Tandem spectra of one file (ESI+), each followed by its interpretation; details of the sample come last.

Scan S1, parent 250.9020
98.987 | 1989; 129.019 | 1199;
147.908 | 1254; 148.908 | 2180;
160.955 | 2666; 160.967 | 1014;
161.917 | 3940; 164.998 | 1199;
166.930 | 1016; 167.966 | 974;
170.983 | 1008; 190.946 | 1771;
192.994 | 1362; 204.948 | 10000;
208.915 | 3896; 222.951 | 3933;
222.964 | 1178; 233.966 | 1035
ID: Likely inorganic or metal-containing ion. Estimated probability 0.65. Retention 0.1 min.

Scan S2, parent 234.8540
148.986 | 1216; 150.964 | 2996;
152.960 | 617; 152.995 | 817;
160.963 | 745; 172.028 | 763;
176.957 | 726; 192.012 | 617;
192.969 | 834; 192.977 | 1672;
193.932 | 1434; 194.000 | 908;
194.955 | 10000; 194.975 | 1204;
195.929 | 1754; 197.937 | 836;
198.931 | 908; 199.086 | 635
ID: Likely inorganic or metal-containing ion. Estimated probability 0.65. Retention 0.1 min.

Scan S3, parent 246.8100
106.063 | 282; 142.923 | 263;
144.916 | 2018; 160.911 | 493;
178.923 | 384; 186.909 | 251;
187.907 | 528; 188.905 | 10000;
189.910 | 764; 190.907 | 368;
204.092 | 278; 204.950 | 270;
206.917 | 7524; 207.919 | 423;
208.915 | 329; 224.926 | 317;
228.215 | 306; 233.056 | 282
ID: Likely inorganic or metal-containing ion. Estimated probability 0.80. Retention 0.2 min.

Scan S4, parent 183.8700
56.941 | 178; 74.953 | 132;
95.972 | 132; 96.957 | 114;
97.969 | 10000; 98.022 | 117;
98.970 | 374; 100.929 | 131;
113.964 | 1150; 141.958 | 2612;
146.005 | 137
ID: Likely inorganic or metal-containing ion. Estimated probability 0.80. Retention 0.2 min.

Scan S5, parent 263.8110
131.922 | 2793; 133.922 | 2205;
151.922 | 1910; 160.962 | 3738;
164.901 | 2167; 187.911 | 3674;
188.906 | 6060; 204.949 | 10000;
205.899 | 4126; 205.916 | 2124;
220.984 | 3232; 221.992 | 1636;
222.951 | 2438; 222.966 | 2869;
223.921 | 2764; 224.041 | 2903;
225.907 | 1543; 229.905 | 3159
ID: Likely inorganic or metal-containing ion. Estimated probability 0.65. Retention 0.2 min.

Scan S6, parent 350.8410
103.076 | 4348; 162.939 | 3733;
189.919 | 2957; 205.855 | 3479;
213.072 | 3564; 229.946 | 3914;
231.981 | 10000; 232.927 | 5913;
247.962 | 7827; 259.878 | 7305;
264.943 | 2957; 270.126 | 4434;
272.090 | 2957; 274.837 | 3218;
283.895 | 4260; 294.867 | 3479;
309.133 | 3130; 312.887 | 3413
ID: Likely inorganic or metal-containing ion. Estimated probability 0.65. Retention 0.2 min.

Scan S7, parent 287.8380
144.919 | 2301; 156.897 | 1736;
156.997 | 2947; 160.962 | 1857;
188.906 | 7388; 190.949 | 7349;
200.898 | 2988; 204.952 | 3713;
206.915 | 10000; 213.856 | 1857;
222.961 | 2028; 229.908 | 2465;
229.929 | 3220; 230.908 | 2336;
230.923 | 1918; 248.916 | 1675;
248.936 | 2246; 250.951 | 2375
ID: Likely inorganic or metal-containing ion. Estimated probability 0.65. Retention 0.3 min.

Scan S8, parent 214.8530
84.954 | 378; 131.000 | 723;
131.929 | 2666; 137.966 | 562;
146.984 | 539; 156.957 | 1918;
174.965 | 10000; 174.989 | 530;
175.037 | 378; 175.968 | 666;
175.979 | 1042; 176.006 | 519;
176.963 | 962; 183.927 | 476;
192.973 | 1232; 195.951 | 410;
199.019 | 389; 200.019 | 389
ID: Likely inorganic or metal-containing ion. Estimated probability 0.65. Retention 0.4 min.

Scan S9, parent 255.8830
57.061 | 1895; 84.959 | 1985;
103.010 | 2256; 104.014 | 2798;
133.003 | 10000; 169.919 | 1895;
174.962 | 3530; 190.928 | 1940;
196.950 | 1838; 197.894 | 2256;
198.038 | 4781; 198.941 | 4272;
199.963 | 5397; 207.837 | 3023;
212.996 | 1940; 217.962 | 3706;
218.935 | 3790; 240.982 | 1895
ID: Likely inorganic or metal-containing ion. Estimated probability 0.65. Retention 0.4 min.

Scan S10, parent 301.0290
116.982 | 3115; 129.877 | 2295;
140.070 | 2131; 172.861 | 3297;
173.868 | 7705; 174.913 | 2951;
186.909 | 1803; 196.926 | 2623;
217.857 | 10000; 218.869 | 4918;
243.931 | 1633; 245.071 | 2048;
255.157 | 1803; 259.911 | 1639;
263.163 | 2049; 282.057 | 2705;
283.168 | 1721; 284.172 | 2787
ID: Likely inorganic or metal-containing ion. Estimated probability 0.65. Retention 0.4 min.

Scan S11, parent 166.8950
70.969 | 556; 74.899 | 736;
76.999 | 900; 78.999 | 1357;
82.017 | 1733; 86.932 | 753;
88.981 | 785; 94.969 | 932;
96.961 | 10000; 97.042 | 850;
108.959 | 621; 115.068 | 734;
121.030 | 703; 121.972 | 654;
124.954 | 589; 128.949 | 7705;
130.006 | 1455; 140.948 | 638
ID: Likely inorganic or metal-containing ion. Estimated probability 0.80. Retention 0.5 min.

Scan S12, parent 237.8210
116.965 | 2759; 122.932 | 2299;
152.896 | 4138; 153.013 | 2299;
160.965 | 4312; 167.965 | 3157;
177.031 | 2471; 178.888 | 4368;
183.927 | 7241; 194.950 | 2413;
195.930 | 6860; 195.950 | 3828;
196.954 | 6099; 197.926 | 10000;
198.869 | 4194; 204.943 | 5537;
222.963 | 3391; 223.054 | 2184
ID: Likely inorganic or metal-containing ion. Estimated probability 0.65. Retention 0.5 min.

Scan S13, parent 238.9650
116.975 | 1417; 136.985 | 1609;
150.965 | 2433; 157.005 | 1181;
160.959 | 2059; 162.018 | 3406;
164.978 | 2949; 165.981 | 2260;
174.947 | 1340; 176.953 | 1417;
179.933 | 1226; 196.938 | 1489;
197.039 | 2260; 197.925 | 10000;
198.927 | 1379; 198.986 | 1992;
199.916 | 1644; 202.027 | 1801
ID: Likely inorganic or metal-containing ion. Estimated probability 0.65. Retention 0.6 min.

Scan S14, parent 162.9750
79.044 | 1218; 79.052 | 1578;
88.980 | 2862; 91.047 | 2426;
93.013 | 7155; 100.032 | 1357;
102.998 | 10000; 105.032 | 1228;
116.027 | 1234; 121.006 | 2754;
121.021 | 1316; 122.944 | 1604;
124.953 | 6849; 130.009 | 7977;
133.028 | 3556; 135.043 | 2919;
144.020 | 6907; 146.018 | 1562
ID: Unassigned. Retention 0.6 min.

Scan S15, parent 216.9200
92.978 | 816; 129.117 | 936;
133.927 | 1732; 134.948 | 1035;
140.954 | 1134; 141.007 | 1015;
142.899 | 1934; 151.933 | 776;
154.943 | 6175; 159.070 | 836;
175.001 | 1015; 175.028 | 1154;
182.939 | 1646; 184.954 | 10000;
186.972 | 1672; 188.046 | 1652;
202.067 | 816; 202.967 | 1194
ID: Likely inorganic or metal-containing ion. Estimated probability 0.65. Retention 0.6 min.

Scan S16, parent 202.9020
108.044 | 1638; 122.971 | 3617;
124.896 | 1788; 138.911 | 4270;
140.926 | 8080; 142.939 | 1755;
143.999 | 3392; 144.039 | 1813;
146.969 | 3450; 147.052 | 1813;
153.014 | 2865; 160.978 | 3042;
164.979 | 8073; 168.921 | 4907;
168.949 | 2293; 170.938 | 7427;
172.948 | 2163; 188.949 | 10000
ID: Likely inorganic or metal-containing ion. Estimated probability 0.65. Retention 0.7 min.

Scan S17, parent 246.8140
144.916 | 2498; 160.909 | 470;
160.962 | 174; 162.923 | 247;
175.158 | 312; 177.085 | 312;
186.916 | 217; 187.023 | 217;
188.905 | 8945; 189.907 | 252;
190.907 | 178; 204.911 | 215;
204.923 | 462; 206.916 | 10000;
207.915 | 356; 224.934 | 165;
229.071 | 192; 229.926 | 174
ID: Likely inorganic or metal-containing ion. Estimated probability 0.80. Retention 0.7 min.

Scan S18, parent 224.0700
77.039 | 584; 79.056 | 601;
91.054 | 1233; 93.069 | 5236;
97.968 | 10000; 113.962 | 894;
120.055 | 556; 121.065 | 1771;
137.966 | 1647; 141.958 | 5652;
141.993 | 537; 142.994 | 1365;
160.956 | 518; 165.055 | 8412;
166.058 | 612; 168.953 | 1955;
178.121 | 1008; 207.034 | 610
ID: Reads as iron adduct ion (FeC8H16N4+). Estimated probability 0.58. Retention 0.8 min.

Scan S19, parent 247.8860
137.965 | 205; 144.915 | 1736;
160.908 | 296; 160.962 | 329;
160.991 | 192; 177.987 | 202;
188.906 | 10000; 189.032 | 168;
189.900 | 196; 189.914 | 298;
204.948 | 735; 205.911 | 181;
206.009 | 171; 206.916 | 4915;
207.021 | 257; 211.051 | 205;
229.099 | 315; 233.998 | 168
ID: Likely inorganic or metal-containing ion. Estimated probability 0.80. Retention 0.8 min.

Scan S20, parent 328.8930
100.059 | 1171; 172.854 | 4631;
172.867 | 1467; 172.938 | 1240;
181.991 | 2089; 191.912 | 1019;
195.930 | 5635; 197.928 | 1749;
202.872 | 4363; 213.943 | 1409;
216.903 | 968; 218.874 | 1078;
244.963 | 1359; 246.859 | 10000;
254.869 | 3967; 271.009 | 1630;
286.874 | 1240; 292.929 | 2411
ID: Likely inorganic or metal-containing ion. Estimated probability 0.65. Retention 0.9 min.

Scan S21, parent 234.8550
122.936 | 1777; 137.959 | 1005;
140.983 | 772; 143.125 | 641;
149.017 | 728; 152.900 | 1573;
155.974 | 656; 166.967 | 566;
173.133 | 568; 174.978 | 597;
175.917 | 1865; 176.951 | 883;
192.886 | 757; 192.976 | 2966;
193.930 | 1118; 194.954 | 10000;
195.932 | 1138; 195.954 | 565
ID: Likely inorganic or metal-containing ion. Estimated probability 0.65. Retention 1.1 min.

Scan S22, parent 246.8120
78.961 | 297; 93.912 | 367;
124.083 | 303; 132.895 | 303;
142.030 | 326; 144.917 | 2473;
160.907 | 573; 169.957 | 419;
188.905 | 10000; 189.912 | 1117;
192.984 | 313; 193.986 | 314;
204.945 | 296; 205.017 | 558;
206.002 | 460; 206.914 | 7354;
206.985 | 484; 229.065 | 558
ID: Likely inorganic or metal-containing ion. Estimated probability 0.80. Retention 1.2 min.

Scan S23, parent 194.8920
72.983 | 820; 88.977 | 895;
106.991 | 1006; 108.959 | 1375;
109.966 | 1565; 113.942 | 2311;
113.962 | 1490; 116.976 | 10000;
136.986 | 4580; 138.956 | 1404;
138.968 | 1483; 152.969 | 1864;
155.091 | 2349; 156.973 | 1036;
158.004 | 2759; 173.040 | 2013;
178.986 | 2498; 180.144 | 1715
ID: Likely inorganic or metal-containing ion. Estimated probability 0.65. Retention 1.2 min.

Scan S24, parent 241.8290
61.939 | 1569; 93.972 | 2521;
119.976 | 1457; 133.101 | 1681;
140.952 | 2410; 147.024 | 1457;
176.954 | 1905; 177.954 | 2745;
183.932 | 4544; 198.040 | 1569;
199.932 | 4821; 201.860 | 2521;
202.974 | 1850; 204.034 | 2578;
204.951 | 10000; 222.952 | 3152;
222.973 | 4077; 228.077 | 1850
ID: Likely inorganic or metal-containing ion. Estimated probability 0.65. Retention 1.2 min.

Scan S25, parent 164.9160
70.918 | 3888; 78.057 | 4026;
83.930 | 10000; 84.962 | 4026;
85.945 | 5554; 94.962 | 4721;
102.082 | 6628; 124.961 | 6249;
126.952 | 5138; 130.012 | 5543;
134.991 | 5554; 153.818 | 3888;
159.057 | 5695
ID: Likely inorganic or metal-containing ion. Estimated probability 0.65. Retention 1.2 min.

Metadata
Organism listed for the study: Lecanicillium psalliotae
Mass spectrometer: Xevo TQ MS
Strain: H35
Dataset: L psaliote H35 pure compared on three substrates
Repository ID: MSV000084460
